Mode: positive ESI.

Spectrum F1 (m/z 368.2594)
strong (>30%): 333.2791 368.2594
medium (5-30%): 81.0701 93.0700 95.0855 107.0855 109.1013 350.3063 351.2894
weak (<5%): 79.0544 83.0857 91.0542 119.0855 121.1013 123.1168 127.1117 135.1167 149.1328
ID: Small ions: 149.1328 C11H17+, 135.1167 C10H15+, 127.1117 C8H15O+, 123.1168 C9H15+, 121.1013 C9H13+, 119.0855 C9H11+, 109.1013 C8H13+, 107.0855 C8H11+, 95.0855 C7H11+, 93.0700 C7H9+, 91.0542 C7H7+, 83.0857 C6H11+, 81.0701 C6H9+, 79.0544 C6H7+. No formula scored well. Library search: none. Eluted at 632 s.

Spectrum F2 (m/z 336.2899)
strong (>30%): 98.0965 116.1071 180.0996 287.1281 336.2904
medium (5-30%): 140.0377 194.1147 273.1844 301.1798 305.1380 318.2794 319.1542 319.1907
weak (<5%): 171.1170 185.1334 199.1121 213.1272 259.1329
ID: Composition C21H38NO2+; not identified further. Eluted at 580 s.

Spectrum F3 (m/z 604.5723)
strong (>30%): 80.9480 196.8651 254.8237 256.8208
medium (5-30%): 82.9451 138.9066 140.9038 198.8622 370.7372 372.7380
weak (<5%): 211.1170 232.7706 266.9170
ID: Reads as inorganic or metal-containing ion. Eluted at 38 s.

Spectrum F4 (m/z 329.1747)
strong (>30%): 268.2637 329.1737 [C20H25O4+ precursor]
medium (5-30%): 81.0701 [C6H9+] 95.0856 [C7H11+] 98.9843 119.0858 [C9H11+] 121.1011 [C9H13+] 145.1010 [C11H13+] 157.1019 [C12H13+] 159.1168 [C12H15+] 171.1173 [C13H15+] 223.1483 [C17H19+] 237.1273 [C17H17O+ loss of C3H8O3] 265.1598 [C19H21O+ loss of CH2O2 + H2O] 269.1542 [C18H21O2+ loss of C2H4O2] 283.1691 [C19H23O2+ loss of CH2O2] 311.1641 [C20H23O3+ loss of H2O] 311.2009
ID: Composition C20H25O4+; not identified further. Eluted at 593 s.

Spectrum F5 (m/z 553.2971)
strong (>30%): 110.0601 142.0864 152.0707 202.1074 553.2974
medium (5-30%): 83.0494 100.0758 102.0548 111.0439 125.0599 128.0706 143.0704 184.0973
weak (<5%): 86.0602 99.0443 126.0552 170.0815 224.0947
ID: Small ions: 152.0707 C8H10NO2+, 143.0704 C7H11O3+, 142.0864 C7H12NO2+, 128.0706 C6H10NO2+, 125.0599 C7H9O2+, 111.0439 C6H7O2+, 110.0601 C6H8NO+, 102.0548 C4H8NO2+, 100.0758 C5H10NO+, 83.0494 C5H7O+. Tentative formulas, best first: C24H45N2O12+, score 0.48. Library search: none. Eluted at 62 s.

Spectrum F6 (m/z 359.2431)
strong (>30%): 318.2414
medium (5-30%): 81.0701 [C6H9+] 83.0495 [C5H7O+] 93.0700 [C7H9+] 95.0856 [C7H11+] 107.0857 [C8H11+] 109.1016 [C8H13+] 111.0442 [C6H7O2+] 119.0856 [C9H11+] 121.1012 [C9H13+] 133.0650 [C9H9O+] 171.1173 [C13H15+] 253.1596 291.2334 313.1789 313.2188 327.2056 341.2123
ID: Ion C19H35O6+, likely [M+H]+ of C19H34O6; structure open. Class: Fatty Acyls. A better scan would help confirm this. Eluted at 615 s.

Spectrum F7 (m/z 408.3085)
strong (>30%): 236.1623 [C12H23NNaO2+] 408.3095 [C22H43NNaO4+ precursor]
medium (5-30%): 266.1730 [C13H25NNaO3+]
weak (<5%): 81.0699 83.0862 91.0544 93.0590 95.0855 [C7H11+] 97.0650 107.0866 133.1012 169.1004 263.0081 367.1891 373.2382 391.2510
ID: Ion formula probably C22H43NNaO4+. A better scan would help confirm this. Eluted at 611 s.

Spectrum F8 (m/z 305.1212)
strong (>30%): 305.1198 [C11H22NaO8+ precursor]
medium (5-30%): 259.1155 [C10H20NaO6+ loss of CH2O2]
weak (<5%): 114.0554 124.0760 150.0916 159.1171 203.0823 230.9445 243.1161 245.0998 [C9H18NaO6+ loss of C2H4O2] 255.0761 261.1229 261.1610 287.1028 287.1382 287.1688 288.1252 288.1617
ID: Ion formula probably C11H22NaO8+. Eluted at 127 s.
Possible structures for C11H22O8 [M+Na]+ (probability): O=C(O)C(O)COCCOCCOCCOCCO (in silico), p=0.16 | none of these, p=0.84

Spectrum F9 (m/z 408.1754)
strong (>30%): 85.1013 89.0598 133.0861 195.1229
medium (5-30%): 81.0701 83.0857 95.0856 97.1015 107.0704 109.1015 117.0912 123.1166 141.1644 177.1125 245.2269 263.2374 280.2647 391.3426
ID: Small ions: 141.1644 C10H21+, 133.0861 C6H13O3+, 123.1166 C9H15+, 117.0912 C6H13O2+, 109.1015 C8H13+, 107.0704 C4H11O3+, 97.1015 C7H13+, 95.0856 C7H11+, 89.0598 C4H9O2+, 85.1013 C6H13+, 83.0857 C6H11+, 81.0701 C6H9+. Often a marker: 133.0861 (polyethylene glycol unit), 89.0598 (polyethylene glycol unit); isomers are possible. No formula scored well. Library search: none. Eluted at 679 s.

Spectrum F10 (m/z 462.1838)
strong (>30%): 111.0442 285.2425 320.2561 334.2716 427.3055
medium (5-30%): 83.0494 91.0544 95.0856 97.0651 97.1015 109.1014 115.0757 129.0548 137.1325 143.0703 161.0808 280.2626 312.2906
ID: Small ions: 143.0703 C7H11O3+, 137.1325 C10H17+, 129.0548 C6H9O3+, 115.0757 C6H11O2+, 111.0442 C6H7O2+, 109.1014 C8H13+, 97.1015 C7H13+, 97.0651 C6H9O+, 95.0856 C7H11+, 91.0544 C7H7+, 83.0494 C5H7O+. No formula scored well. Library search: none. Eluted at 671 s.

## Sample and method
Source given for the study: environmental samples
Acquired on: Q Exactive
Preparation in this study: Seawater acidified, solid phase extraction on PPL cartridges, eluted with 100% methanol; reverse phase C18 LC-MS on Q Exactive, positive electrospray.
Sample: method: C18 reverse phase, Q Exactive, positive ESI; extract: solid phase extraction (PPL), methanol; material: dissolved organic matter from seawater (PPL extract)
Dataset: Lab ETNP 2017 and 2018
